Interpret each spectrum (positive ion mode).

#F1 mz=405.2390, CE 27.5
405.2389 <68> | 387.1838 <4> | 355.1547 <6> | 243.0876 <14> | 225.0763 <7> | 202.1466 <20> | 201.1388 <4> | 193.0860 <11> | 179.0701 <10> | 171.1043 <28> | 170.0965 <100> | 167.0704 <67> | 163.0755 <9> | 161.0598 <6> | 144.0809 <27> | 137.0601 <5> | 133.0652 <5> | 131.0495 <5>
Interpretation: Fragments with one fitting formula: 170.0965 C12H12N+, 144.0809 C10H10N+, 137.0601 C8H9O2+. Tentative formulas, best first: C22H33N2O5+ (score 0.48, explains 86%).

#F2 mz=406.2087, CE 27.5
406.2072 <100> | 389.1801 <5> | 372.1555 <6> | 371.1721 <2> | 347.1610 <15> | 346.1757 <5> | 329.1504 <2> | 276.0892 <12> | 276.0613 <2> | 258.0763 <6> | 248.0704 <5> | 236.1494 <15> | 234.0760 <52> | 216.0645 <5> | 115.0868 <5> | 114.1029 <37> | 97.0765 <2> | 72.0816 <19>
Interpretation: Fragments with one fitting formula: 115.0868 C5H11N2O+, 114.1029 C5H12N3+.

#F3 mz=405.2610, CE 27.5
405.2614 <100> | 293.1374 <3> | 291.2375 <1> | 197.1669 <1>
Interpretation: Ion C22H38NaO5+, likely [M+Na]+ of C22H38O5; structure open.

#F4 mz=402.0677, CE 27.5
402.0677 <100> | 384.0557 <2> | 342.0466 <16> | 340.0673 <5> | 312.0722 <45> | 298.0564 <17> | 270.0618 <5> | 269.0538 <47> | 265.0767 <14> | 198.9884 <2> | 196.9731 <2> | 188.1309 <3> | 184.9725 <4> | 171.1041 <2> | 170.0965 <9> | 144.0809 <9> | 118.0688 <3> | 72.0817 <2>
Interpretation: Mass differences fit C2H4O2 to 342.0466. Fragments with one fitting formula: 170.0965 C12H12N+, 144.0809 C10H10N+. Tentative formulas, best first: C16H20NO7S2+ (score 0.18, explains 89%).

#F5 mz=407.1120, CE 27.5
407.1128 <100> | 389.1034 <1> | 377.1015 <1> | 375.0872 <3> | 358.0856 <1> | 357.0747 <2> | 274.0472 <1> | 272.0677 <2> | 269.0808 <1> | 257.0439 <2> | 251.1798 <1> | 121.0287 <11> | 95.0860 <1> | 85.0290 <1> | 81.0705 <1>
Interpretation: Mass differences fit CH4O to 375.0872. Tentative formulas, best first: C15H23N2O9S+ (score 0.79, explains 91%). The first would be C15H22N2O9S as [M+H]+. Assuming C15H23N2O9S+: peaks explained: 389.1034 C15H21N2O8S+, 377.1015 C14H21N2O8S+, 375.0872 C14H19N2O8S+, 357.0747 C14H17N2O7S+, 269.0808 C8H17N2O6S+, 121.0287 C7H5O2+, 95.0860 C7H11+, 85.0290 C4H5O2+, 81.0705 C6H9+.

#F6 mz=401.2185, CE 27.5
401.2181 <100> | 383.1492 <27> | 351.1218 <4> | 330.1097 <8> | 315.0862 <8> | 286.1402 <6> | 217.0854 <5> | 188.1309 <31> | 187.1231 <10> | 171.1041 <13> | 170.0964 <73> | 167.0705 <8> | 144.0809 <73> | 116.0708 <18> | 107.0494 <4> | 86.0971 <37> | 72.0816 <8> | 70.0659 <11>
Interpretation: Ion formula probably C21H29N4O4+. (p = 0.59).
Peak assignments: 70.0659 = C4H8N+; 72.0816 = C4H10N+; 86.0971 = C5H12N+; 107.0494 = C7H7O+; 116.0708 = C5H10NO2+; 144.0809 = C10H10N+; 167.0705 = C9H11O3+; 170.0964 = C12H12N+; 171.1041 = C12H13N+•; 187.1231 = C12H15N2+; 188.1309 = C12H16N2+•; 217.0854 = C13H13O3+; 401.2181 = precursor

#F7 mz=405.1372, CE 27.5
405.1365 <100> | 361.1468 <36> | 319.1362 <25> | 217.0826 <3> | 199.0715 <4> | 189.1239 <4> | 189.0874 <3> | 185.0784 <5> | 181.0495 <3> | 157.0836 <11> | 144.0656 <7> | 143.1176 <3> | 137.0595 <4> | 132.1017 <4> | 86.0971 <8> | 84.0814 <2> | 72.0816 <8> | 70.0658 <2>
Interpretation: Mass differences fit CO2 to 361.1468, C3H2O3 to 319.1362. Fragments with one fitting formula: 144.0656 C6H10NO3+, 86.0971 C5H12N+, 84.0814 C5H10N+, 70.0658 C4H8N+. Commonly read as 86.0971 (leucine or isoleucine immonium), though other structures fit.

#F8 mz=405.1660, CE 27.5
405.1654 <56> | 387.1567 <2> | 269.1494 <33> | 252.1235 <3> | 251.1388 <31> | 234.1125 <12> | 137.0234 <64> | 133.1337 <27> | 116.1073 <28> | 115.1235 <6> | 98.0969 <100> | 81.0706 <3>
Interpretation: [M+H]+ of C20H24N2O7; best candidate, uncertain: Myxochelin A, O=C(NCCCCC(CO)NC(=O)c1cccc(O)c1O)c1cccc(O)c1O. Class: Benzene and substituted derivatives. (p = 0.50).
Chance of each structure for C20H24N2O7 [M+H]+: Myxochelin A, O=C(NCCCCC(CO)NC(=O)c1cccc(O)c1O)c1cccc(O)c1O: 50%; O=C(NC(CCCCCO)NC(=O)c1cccc(O)c1O)c1cccc(O)c1O: 4%; not listed: 46%
Peak assignments: 98.0969 = C6H12N+; 115.1235 = C6H15N2+; 116.1073 = C6H14NO+; 133.1337 = C6H17N2O+; 137.0234 = C7H5O3+; 234.1125 = C13H16NO3+; 251.1388 = C13H19N2O3+; 269.1494 = C13H21N2O4+; 405.1654 = precursor

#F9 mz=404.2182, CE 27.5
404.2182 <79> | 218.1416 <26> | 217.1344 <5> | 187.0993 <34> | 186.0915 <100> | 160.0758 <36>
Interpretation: Ion formula probably C21H30N3O5+. (p = 0.52).
Peak assignments: 160.0758 = C10H10NO+; 186.0915 = C12H12NO+; 187.0993 = C12H13NO+•; 217.1344 = C13H17N2O+; 218.1416 = C13H18N2O+•; 404.2182 = precursor

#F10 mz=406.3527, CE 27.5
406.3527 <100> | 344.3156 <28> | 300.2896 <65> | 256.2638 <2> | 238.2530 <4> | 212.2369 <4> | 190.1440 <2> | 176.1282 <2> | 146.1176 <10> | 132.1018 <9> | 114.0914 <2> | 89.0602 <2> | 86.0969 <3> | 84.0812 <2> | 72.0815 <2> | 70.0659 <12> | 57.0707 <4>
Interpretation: Tentatively CCCCCCCCCCCCN(CCOCCO)CCOCCOCCO or a related isomer (C22H47NO5, [M+H]+). (p = 0.70).
Chance of each structure for C22H47NO5 [M+H]+: CCCCCCCCCCCCN(CCOCCO)CCOCCOCCO: 70%; CCCCCCCCCCCCN(CCO)CCOCCOCCOCCO: 3%; not listed: 27%
Peak assignments: 57.0707 = C4H9+; 70.0659 = C4H8N+; 86.0969 = C5H12N+; 132.1018 = C6H14NO2+; 146.1176 = C7H16NO2+; 212.2369 = C14H30N+; 300.2896 = C18H38NO2+; 344.3156 = C20H42NO3+; 406.3527 = precursor

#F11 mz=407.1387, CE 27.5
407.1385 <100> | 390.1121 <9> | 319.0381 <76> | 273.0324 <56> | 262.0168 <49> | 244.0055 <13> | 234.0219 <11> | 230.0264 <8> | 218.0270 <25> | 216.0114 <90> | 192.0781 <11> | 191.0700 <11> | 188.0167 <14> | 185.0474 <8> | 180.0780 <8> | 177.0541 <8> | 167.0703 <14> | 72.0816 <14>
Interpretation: Ion C18H23N4O5S+, likely [M+H]+ of C18H22N4O5S; structure open. Class: Carboxylic acids and derivatives. (p = 0.83).
Peak assignments: 72.0816 = C4H10N+; 167.0703 = C9H11O3+; 177.0541 = C10H9O3+; 180.0780 = C8H10N3O2+; 188.0167 = C10H6NOS+; 191.0700 = C11H11O3+; 192.0781 = C11H12O3+•; 216.0114 = C11H6NO2S+; 218.0270 = C11H8NO2S+; 234.0219 = C11H8NO3S+; 262.0168 = C12H8NO4S+; 273.0324 = C13H9N2O3S+; 319.0381 = C14H11N2O5S+; 390.1121 = C18H20N3O5S+; 407.1385 = precursor

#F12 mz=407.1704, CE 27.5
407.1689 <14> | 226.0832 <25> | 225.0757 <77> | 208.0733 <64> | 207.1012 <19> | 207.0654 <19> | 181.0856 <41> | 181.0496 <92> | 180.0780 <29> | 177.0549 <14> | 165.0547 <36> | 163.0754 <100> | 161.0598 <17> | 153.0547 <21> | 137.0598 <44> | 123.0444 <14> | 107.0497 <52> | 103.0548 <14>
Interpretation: Tentatively COc1cc(CCCO)ccc1OC(CO)C(=O)c1cc(OC)c(O)c(OC)c1 or a related isomer (C21H26O8, [M+H]+). (p = 0.51).
Chance of each structure for C21H26O8 [M+H]+: COc1cc(CCCO)ccc1OC(CO)C(=O)c1cc(OC)c(O)c(OC)c1: 38%; not listed: 62%
Peak assignments: 103.0548 = C8H7+; 107.0497 = C7H7O+; 123.0444 = C7H7O2+; 137.0598 = C8H9O2+; 153.0547 = C8H9O3+; 161.0598 = C10H9O2+; 163.0754 = C10H11O2+; 165.0547 = C9H9O3+; 177.0549 = C10H9O3+; 180.0780 = C10H12O3+•; 181.0496 = C9H9O4+; 181.0856 = C10H13O3+; 207.0654 = C11H11O4+; 207.1012 = C12H15O3+; 208.0733 = C11H12O4+•; 225.0757 = C11H13O5+; 226.0832 = C11H14O5+•; 407.1689 = precursor

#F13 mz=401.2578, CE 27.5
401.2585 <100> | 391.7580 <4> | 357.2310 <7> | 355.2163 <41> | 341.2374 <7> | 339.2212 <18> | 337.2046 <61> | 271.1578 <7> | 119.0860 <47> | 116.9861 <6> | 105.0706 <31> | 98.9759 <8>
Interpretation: Mass differences fit C2H6O to 355.2163, C2H4O2 to 341.2374. Fragments with one fitting formula: 119.0860 C9H11+, 105.0706 C8H9+.

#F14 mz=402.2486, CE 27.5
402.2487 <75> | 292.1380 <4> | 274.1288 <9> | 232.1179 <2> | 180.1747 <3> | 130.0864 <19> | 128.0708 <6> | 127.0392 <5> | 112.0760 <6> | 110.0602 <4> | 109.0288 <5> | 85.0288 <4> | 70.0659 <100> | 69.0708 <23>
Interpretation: Ion formula probably C20H36NO7+. (p = 0.53).
Chance of each structure for C20H35NO7 [M+H]+: CCC(CO)(COC(=O)CCCCCN)COC(=O)C1CCCCC1C(=O)O: 46%; not listed: 54%
Peak assignments: 69.0708 = C5H9+; 70.0659 = C4H8N+; 109.0288 = C6H5O2+; 112.0760 = C6H10NO+; 127.0392 = C6H7O3+; 128.0708 = C6H10NO2+; 130.0864 = C6H12NO2+; 274.1288 = C12H20NO6+; 402.2487 = precursor

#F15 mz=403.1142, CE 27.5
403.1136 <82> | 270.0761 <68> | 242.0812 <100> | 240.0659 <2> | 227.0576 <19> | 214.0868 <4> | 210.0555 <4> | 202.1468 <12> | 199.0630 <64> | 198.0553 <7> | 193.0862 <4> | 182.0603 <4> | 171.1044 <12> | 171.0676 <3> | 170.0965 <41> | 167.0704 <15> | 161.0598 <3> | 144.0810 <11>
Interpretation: Tentative formulas, best first: C19H19N2O8+ (score 0.59, explains 98%). The first would be C19H18N2O8 as [M+H]+. Assuming C19H19N2O8+: peaks explained: 270.0761 C15H12NO4+, 242.0812 C14H12NO3+, 214.0868 C13H12NO2+, 210.0555 C13H8NO2+, 198.0553 C12H8NO2+, 170.0965 C12H12N+, 167.0704 C9H11O3+, 144.0810 C10H10N+.

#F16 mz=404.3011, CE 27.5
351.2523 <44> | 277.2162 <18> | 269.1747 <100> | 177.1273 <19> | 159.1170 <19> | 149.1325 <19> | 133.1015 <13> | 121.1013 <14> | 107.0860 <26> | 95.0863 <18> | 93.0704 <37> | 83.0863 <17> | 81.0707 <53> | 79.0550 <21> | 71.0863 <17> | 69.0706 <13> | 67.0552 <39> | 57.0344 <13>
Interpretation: Ion C21H42NO6+, likely [M+NH4]+ of C21H38O6; structure open. (p = 0.95).
Peak assignments: 57.0344 = C3H5O+; 67.0552 = C5H7+; 69.0706 = C5H9+; 71.0863 = C5H11+; 79.0550 = C6H7+; 81.0707 = C6H9+; 83.0863 = C6H11+; 93.0704 = C7H9+; 95.0863 = C7H11+; 107.0860 = C8H11+; 121.1013 = C9H13+; 133.1015 = C10H13+; 149.1325 = C11H17+; 159.1170 = C12H15+; 177.1273 = C12H17O+; 277.2162 = C18H29O2+

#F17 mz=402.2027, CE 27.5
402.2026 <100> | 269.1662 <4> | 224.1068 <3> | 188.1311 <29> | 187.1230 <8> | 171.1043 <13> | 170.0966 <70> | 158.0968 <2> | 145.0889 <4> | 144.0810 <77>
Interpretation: Tentative formulas, best first: C21H28N3O5+ (score 0.87, explains 98%). The first would be C21H27N3O5 as [M+H]+. Assuming C21H28N3O5+: assigned ions: 269.1662 C17H21N2O+, 187.1230 C12H15N2+, 170.0966 C12H12N+, 144.0810 C10H10N+.

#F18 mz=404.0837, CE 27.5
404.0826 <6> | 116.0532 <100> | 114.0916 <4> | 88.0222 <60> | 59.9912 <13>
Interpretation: Tentative formulas, best first: C19H19ClN3O3S+ (score 0.13, explains 80%).

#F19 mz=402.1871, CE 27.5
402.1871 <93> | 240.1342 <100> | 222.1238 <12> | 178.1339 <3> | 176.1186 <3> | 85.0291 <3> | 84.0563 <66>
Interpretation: Ion formula probably C17H28N3O8+. (p = 0.52).
Peak assignments: 84.0563 = C3H6N3+; 222.1238 = C11H16N3O2+; 240.1342 = C11H18N3O3+; 402.1871 = precursor

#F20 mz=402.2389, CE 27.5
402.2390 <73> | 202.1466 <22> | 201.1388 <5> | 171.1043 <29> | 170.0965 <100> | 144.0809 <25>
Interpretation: Ion formula probably C22H32N3O4+. (p = 0.76).
Peak assignments: 144.0809 = C10H10N+; 170.0965 = C12H12N+; 171.1043 = C12H13N+•; 201.1388 = C13H17N2+; 202.1466 = C13H18N2+•; 402.2390 = precursor

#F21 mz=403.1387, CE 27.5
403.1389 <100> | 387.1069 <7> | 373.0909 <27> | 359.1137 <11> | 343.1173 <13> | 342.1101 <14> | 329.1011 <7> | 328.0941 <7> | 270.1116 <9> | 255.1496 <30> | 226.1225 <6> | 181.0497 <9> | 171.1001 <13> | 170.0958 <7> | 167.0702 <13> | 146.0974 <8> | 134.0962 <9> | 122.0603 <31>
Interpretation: Mass differences fit C2H4O2 to 343.1173. Fragments with one fitting formula: 134.0962 C9H12N+, 122.0603 C7H8NO+.

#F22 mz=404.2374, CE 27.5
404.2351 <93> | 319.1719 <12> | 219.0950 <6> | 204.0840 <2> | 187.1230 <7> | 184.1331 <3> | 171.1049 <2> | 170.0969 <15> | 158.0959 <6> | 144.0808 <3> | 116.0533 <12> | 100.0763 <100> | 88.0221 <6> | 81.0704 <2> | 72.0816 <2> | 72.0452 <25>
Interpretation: Fragments with one fitting formula: 170.0969 C12H12N+, 100.0763 C5H10NO+. Tentative formulas, best first: C22H34N3O2S+ (score 0.09, explains 78%).

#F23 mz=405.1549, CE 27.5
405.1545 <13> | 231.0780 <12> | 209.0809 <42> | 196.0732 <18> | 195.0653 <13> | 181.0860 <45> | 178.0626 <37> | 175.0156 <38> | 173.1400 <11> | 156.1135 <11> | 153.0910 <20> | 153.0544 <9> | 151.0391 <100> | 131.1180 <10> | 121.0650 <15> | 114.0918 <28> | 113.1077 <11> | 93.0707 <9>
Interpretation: Ion C21H25O8+, likely [M+H]+ of C21H24O8; structure open. (p = 0.84).
Peak assignments: 93.0707 = C7H9+; 121.0650 = C8H9O+; 151.0391 = C8H7O3+; 153.0544 = C8H9O3+; 153.0910 = C9H13O2+; 178.0626 = C10H10O3+•; 181.0860 = C10H13O3+; 195.0653 = C10H11O4+; 196.0732 = C10H12O4+•; 209.0809 = C11H13O4+; 405.1545 = precursor

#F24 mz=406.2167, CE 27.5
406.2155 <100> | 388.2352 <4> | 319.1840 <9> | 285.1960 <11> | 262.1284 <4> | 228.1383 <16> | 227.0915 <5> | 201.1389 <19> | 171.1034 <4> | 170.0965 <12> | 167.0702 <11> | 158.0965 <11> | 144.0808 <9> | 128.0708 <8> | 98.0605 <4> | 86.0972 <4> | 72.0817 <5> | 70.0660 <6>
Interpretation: Fragments with one fitting formula: 170.0965 C12H12N+, 158.0965 C11H12N+, 144.0808 C10H10N+, 128.0708 C6H10NO2+, 98.0605 C5H8NO+.

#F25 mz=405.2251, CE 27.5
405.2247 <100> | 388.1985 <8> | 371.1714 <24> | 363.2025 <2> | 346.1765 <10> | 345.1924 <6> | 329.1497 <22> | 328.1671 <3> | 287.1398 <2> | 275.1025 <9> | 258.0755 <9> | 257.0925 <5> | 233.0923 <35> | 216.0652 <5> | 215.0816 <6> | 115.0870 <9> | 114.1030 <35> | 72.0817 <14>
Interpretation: Mass differences fit NH3 to 388.1985. Fragments with one fitting formula: 115.0870 C5H11N2O+, 114.1030 C5H12N3+. Tentative formulas, best first: C19H29N6O4+ (score 0.33, explains 85%).

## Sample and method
Species named by the depositors: Selaginella moellendorffii
Acquired on: Q Exactive
Data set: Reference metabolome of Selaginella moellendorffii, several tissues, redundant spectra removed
